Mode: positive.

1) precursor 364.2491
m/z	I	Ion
81.069	6	C6H9+
95.085	6	C7H11+
107.087	6
108.046	18
109.049	6
109.100	7	C8H13+
110.057	11
125.097	5	C8H13O+
135.114	7
136.040	100	C7H6NO2+
137.048	9
154.049	11	C7H8NO3+
159.114	6
211.206	7	C14H27O+ loss of C7H7NO3
234.111	7	C13H16NO3+ loss of C8H18O
279.109	6
320.264	6
346.237	18	C21H32NO3+ loss of H2O
347.243	8
348.238	6
362.344	6
364.250	27	precursor
ID: [M+H]+ of C21H33NO4; probably 2-hydroxy-5-(tetradecanoylamino)benzoic acid, CCCCCCCCCCCCCC(=O)Nc1ccc(O)c(C(=O)O)c1 or a near isomer. Class: Benzene and substituted derivatives. Estimated probability 0.81. Elutes at 9.6 min.
Possible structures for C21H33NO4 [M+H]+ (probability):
- 2-hydroxy-5-(tetradecanoylamino)benzoic acid, CCCCCCCCCCCCCC(=O)Nc1ccc(O)c(C(=O)O)c1, p=81%
- not listed, p=19%

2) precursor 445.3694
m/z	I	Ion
109.101	7	C8H13+
137.095	5
149.096	23	C10H13O+
149.130	2
151.076	13	C9H11O2+
163.149	2
165.091	100	C10H13O2+
166.093	10
173.135	2
185.136	2
191.106	3
199.155	2
205.127	3
293.174	4
311.188	6
312.194	3
329.200	19
330.200	4
443.238	3
ID: Composition C29H49O3+; not identified further. Class: Prenol lipids. A better scan would help confirm this. Estimated probability 0.98. Elutes at 9.6 min.

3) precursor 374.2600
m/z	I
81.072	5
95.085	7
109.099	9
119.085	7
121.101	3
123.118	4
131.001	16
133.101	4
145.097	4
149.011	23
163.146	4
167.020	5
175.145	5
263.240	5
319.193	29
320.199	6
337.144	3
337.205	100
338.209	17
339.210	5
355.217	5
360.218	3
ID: By mass alone: 119.085 C9H11+, 95.085 C7H11+. Elutes at 9.7 min.

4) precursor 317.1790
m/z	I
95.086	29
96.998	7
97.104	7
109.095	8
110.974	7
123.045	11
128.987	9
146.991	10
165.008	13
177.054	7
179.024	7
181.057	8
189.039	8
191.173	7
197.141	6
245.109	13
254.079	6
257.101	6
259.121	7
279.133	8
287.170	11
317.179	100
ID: By mass alone: 95.086 C7H11+. Elutes at 9.8 min.

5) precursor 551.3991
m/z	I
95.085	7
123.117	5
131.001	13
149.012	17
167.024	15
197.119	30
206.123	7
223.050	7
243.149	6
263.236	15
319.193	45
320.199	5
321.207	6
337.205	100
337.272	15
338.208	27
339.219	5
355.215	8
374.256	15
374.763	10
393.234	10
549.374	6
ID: By mass alone: 123.117 C9H15+, 95.085 C7H11+. Elutes at 9.7 min.

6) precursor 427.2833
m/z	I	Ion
95.084	10
109.104	16
115.057	10
123.078	11	C6H12NaO+
123.120	8
135.121	8
137.096	11	C9H13O+
147.117	17	C11H15+
149.096	100	C10H13O+
150.098	9
151.078	49
152.079	11
165.091	89	C10H13O2+
166.095	11
172.048	12
191.106	13	C12H15O2+
203.119	8
277.206	11
311.190	22
329.198	41
330.200	11
427.283	52
ID: Ion formula probably C25H40NaO4+. Estimated probability 0.54. Elutes at 9.6 min.

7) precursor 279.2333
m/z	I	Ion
81.071	29	C6H9+ loss of C12H22O2
82.075	10
93.071	16	C7H9+ loss of C11H22O2
95.051	9
95.086	100	C7H11+ loss of C11H20O2
96.087	9
105.070	17	C8H9+ loss of C10H22O2
107.084	15
109.100	61	C8H13+ loss of C10H18O2
119.086	13	C9H11+ loss of C9H20O2
121.068	8
121.100	20	C9H13+ loss of C9H18O2
123.116	19
133.099	10
135.118	23
145.103	13
147.120	15
149.133	19	C11H17+ loss of C7H14O2
159.118	13
173.134	13
187.151	10
279.232	11	precursor
ID: Probably FA 18:3, C18H30O2, as [M+H]+. Estimated probability 0.79. Elutes at 9.8 min.

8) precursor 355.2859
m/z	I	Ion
81.069	35
91.054	34	C7H7+
93.071	39
95.086	100	C7H11+
105.069	52	C8H9+
107.086	50	C8H11+
109.101	90	C8H13+
119.086	44	C9H11+
121.102	43	C9H13+
123.117	36	C9H15+
133.100	61	C10H13+
135.116	31
137.133	27	C10H17+
147.115	36
149.133	31	C11H17+
161.132	51	C12H17+ loss of C9H22O4
163.148	26	C12H19+ loss of C9H20O4
175.147	32	C13H19+ loss of C8H20O4
189.165	22	C14H21+ loss of C7H18O4
245.227	56	C18H29+ loss of C3H10O4
263.239	69	C18H31O+ loss of C3H8O3
264.239	16
ID: Ion C21H39O4+, likely [M+H]+ of C21H38O4; structure open. Estimated probability 0.92. Elutes at 9.7 min.

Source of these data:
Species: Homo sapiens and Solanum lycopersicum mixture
Acquired on: maXis
This injection: serum percent: 0; extract: 70/30 methanol/water, SPE Oasis HLB; material: mixture of human serum (NIST SRM 1950), human fecal extracts and tomato seedling extract
Study: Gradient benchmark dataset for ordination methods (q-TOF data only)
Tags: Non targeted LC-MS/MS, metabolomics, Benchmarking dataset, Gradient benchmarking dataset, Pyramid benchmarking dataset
